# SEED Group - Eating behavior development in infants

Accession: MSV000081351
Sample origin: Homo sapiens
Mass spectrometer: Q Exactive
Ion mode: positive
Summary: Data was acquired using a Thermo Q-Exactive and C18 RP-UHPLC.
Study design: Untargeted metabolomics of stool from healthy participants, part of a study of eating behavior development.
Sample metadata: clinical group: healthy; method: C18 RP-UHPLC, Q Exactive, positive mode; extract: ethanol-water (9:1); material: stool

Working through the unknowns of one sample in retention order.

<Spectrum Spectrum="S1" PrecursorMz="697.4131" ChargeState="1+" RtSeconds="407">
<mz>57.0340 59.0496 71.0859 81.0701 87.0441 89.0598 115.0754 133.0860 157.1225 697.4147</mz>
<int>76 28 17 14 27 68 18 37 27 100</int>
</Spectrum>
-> Tentatively CCCCCCCCCc1ccc(OCCOCCOCCOCCOCCOCCOCCOCCOCCOCC(=O)O)cc1 (C35H62O12, [M+Na]+). (p = 0.59).
Fragment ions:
57.0340 C3H5O+
59.0496 C3H7O+
71.0859 C5H11+
81.0701 C6H9+
87.0441 C4H7O2+
89.0598 C4H9O2+
115.0754 C6H11O2+
157.1225 C9H17O2+
697.4147 C35H62NaO12+ precursor
Ranked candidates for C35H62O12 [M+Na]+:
CCCCCCCCCc1ccc(OCCOCCOCCOCCOCCOCCOCCOCCOCCOCC(=O)O)cc1 0.59
other 0.41

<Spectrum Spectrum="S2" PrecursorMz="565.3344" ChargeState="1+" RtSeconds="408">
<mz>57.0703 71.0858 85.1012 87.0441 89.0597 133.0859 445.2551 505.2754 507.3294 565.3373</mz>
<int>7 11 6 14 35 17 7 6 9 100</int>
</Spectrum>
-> By mass alone: 89.0597 C4H9O2+, 87.0441 C4H7O2+, 85.1012 C6H13+, 71.0858 C5H11+, 57.0703 C4H9+. Commonly read as 89.0597 (polyethylene glycol unit), though other structures fit.

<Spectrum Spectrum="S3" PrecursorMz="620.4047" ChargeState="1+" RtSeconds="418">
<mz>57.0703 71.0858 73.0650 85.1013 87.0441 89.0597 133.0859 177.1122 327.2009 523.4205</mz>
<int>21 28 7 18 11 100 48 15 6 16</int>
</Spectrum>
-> [M+NH4]+ of C28H58O11S; a weak lead is CCCCCCCCCCCCCCOCCOCCOCCOCCOCCOCCOCCOS(=O)(=O)O or something close to it. (p = 0.69).
Fragment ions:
57.0703 C4H9+
71.0858 C5H11+
73.0650 C4H9O+
85.1013 C6H13+
87.0441 C4H7O2+
89.0597 C4H9O2+
177.1122 C8H17O4+
327.2009 C14H31O8+
523.4205 C28H59O8+
Ranked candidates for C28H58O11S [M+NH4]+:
CCCCCCCCCCCCCCOCCOCCOCCOCCOCCOCCOCCOS(=O)(=O)O 0.69
other 0.31

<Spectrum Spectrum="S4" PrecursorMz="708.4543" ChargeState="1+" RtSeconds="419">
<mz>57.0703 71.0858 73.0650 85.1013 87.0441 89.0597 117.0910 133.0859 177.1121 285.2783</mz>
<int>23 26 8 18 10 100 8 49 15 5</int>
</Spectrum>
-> [M+NH4]+ of C32H66O13S; a weak lead is CCCCCCCCCCCCCCOCCOCCOCCOCCOCCOCCOCCOCCOCCOS(=O)(=O)O or something close to it. Class: Organic sulfuric acids and derivatives. (p = 0.52).
Fragment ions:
57.0703 C4H9+
71.0858 C5H11+
73.0650 C4H9O+
85.1013 C6H13+
87.0441 C4H7O2+
89.0597 C4H9O2+
117.0910 C6H13O2+
177.1121 C8H17O4+
285.2783 C18H37O2+
Ranked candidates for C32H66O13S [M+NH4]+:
CCCCCCCCCCCCCCOCCOCCOCCOCCOCCOCCOCCOCCOCCOS(=O)(=O)O 0.52
other 0.48

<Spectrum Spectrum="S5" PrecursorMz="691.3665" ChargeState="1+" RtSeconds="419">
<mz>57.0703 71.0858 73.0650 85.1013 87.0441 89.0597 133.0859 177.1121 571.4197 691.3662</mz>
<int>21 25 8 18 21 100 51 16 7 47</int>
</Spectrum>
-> Tentative formulas, best first: C37H55O12+, score 0.38; C30H60O15P+, score 0.26; C35H56NaO12+, score 0.08. By mass alone: 89.0597 C4H9O2+, 87.0441 C4H7O2+, 85.1013 C6H13+, 73.0650 C4H9O+, 71.0858 C5H11+, 57.0703 C4H9+. Commonly read as 89.0597 (polyethylene glycol unit), though other structures fit.

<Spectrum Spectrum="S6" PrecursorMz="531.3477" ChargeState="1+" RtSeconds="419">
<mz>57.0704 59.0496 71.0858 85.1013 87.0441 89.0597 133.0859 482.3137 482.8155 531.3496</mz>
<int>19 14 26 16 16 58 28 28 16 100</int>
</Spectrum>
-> By mass alone: 89.0597 C4H9O2+, 87.0441 C4H7O2+, 85.1013 C6H13+, 71.0858 C5H11+, 59.0496 C3H7O+, 57.0704 C4H9+. Commonly read as 89.0597 (polyethylene glycol unit), though other structures fit.

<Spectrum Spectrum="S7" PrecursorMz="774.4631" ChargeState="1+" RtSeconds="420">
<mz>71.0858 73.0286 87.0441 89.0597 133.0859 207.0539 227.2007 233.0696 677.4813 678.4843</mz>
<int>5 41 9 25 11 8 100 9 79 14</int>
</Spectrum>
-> By mass alone: 89.0597 C4H9O2+, 87.0441 C4H7O2+, 73.0286 C3H5O2+, 71.0858 C5H11+. Commonly read as 89.0597 (polyethylene glycol unit), though other structures fit.

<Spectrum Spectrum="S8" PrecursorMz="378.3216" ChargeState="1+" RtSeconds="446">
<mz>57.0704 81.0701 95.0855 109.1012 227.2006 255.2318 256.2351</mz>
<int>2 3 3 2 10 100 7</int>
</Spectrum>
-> Likely formula C20H40O5 ([M+NH4]+, ion C20H44NO5+). Much of the strong signal is not assigned to this ion.

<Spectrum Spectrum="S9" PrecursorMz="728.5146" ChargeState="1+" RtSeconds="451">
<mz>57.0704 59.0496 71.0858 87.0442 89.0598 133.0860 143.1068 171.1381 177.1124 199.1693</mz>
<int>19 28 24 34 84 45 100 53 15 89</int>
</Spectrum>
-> [M+NH4]+ of C36H70O13; a weak lead is CCCCCCCC(=O)OCCOCCOCCOCCOCCOCCOCCOCCOCCOCCOC(=O)C(CC)CCCC or something close to it. (p = 0.52).
Fragment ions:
57.0704 C4H9+
59.0496 C3H7O+
71.0858 C5H11+
87.0442 C4H7O2+
89.0598 C4H9O2+
143.1068 C8H15O2+
171.1381 C10H19O2+
177.1124 C8H17O4+
199.1693 C12H23O2+
Ranked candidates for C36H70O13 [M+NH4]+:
CCCCCCCCCC(=O)OCCOCCOCCOCCOCCOCCOCCOCCOCCOCCOC(=O)CCCCC 0.16
CCCCC(CC)C(=O)OCCOCCOCCOCCOCCOCCOCCOCCOCCOCCOC(=O)C(CC)CCCC 0.11
CCCCCCCC(=O)OCCOCCOCCOCCOCCOCCOCCOCCOCCOCCOC(=O)C(CC)CCCC 0.06
CCCCCCCC(=O)OCCOCCOCCOCCOCCOCCOCCOCCOCCOCCOC(=O)CCCCCCC 0.03
other 0.64

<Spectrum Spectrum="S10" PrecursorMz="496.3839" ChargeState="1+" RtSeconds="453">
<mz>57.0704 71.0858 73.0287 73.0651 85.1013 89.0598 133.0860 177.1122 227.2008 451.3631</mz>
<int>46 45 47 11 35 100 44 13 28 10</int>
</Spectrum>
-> Likely formula C25H50O8 ([M+NH4]+, ion C25H54NO8+). Class: Carboxylic acids and derivatives. (p = 0.88).
Fragment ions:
57.0704 C4H9+
71.0858 C5H11+
73.0287 C3H5O2+
73.0651 C4H9O+
85.1013 C6H13+
89.0598 C4H9O2+
177.1122 C8H17O4+
227.2008 C14H27O2+
451.3631 C24H51O7+
Ranked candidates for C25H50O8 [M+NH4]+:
CCCCCCCCCCCCOCCOCCOCCOCCOCCOCCOC=O (in silico) 0.18
other 0.82

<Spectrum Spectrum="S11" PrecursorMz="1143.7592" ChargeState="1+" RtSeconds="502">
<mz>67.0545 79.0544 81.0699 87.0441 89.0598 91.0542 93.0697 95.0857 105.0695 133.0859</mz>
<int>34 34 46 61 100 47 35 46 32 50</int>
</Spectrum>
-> By mass alone: 105.0695 C8H9+, 95.0857 C7H11+, 93.0697 C7H9+, 91.0542 C7H7+, 89.0598 C4H9O2+, 87.0441 C4H7O2+, 81.0699 C6H9+, 79.0544 C6H7+, 67.0545 C5H7+. Commonly read as 91.0542 (benzyl or tropylium), 89.0598 (polyethylene glycol unit), though other structures fit.

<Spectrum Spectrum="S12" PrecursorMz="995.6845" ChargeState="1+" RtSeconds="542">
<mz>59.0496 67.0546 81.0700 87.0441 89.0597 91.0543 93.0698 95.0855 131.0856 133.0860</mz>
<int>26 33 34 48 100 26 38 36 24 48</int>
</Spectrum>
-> By mass alone: 131.0856 C10H11+, 95.0855 C7H11+, 93.0698 C7H9+, 91.0543 C7H7+, 89.0597 C4H9O2+, 87.0441 C4H7O2+, 81.0700 C6H9+, 67.0546 C5H7+, 59.0496 C3H7O+. Commonly read as 91.0543 (benzyl or tropylium), 89.0597 (polyethylene glycol unit), though other structures fit.

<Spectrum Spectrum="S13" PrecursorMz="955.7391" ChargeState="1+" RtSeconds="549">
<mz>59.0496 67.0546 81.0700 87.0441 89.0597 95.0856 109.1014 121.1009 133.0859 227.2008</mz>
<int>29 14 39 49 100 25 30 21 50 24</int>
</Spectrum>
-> By mass alone: 121.1009 C9H13+, 109.1014 C8H13+, 95.0856 C7H11+, 89.0597 C4H9O2+, 87.0441 C4H7O2+, 81.0700 C6H9+, 67.0546 C5H7+, 59.0496 C3H7O+. Commonly read as 89.0597 (polyethylene glycol unit), though other structures fit.

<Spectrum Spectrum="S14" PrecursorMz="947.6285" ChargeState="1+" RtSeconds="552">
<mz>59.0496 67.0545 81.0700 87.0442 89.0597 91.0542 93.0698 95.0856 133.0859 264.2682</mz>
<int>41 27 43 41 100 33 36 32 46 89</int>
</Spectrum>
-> By mass alone: 95.0856 C7H11+, 93.0698 C7H9+, 91.0542 C7H7+, 89.0597 C4H9O2+, 87.0442 C4H7O2+, 81.0700 C6H9+, 67.0545 C5H7+, 59.0496 C3H7O+. Commonly read as 91.0542 (benzyl or tropylium), 89.0597 (polyethylene glycol unit), though other structures fit.

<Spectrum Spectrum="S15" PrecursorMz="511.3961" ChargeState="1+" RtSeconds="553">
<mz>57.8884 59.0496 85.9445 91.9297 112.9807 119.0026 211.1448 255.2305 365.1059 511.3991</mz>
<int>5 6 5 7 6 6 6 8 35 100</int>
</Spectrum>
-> Ion formula probably C28H56NaO6+. Another ion of the same compound would help confirm this.

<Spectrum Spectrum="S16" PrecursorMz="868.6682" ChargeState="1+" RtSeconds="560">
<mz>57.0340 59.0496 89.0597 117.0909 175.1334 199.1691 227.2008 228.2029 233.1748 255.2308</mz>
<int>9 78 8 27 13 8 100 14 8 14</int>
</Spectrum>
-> [M+NH4]+ of C46H90O13; a weak lead is CCCCCCCCCCCCCCCC(=O)OCCOCCOCCOCCOCCOCCOCCOCCOCCOCCOC(=O)CCCCCCCCC or something close to it. A better scan would help confirm this. (p = 0.52).
Fragment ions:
57.0340 C3H5O+
59.0496 C3H7O+
117.0909 C6H13O2+
175.1334 C9H19O3+
199.1691 C12H23O2+
227.2008 C14H27O2+
233.1748 C12H25O4+
255.2308 C16H31O2+
Ranked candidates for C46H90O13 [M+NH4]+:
CCCCCCCCCCCCCCCC(=O)OCCOCCOCCOCCOCCOCCOCCOCCOCCOCCOC(=O)CCCCCCCCC 0.35
CCCCCCCCCCCCCCCCCC(=O)OCCOCCOCCOCCOCCOCCOCCOCCOCCOCCOC(=O)CCCCCCC 0.11
CCCCCCCCCCCCCC(=O)OCCOCCOCCOCCOCCOCCOCCOCCOCCOCCOC(=O)CCCCCCCCCCC (in silico) 0.06
other 0.48

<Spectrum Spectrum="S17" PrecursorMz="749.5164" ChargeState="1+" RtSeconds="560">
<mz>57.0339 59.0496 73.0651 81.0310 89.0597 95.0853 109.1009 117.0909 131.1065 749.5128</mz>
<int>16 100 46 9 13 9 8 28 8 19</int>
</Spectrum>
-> Tentative formulas, best first: C41H74NaO10+, score 0.27; C43H73O10+, score 0.11; C38H73N2O12+, score 0.09. By mass alone: 109.1009 C8H13+, 95.0853 C7H11+, 89.0597 C4H9O2+, 73.0651 C4H9O+, 59.0496 C3H7O+, 57.0339 C3H5O+.

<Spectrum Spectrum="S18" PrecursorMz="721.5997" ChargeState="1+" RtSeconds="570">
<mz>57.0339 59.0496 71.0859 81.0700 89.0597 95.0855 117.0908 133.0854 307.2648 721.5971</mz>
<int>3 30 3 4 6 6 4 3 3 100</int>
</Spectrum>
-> By mass alone: 95.0855 C7H11+, 89.0597 C4H9O2+, 81.0700 C6H9+, 71.0859 C5H11+, 59.0496 C3H7O+, 57.0339 C3H5O+. Commonly read as 89.0597 (polyethylene glycol unit), though other structures fit.
